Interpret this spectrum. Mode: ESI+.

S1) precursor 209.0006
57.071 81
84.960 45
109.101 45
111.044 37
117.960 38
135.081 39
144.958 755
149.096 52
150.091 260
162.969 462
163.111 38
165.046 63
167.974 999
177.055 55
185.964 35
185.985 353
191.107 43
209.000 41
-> Unassigned. RT 1.4 min.

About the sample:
Source given for the study: environmental samples
This injection: method: laboratory 8; extract: PPL solid-phase extraction; material: marine dissolved organic matter, PPL extract
Title: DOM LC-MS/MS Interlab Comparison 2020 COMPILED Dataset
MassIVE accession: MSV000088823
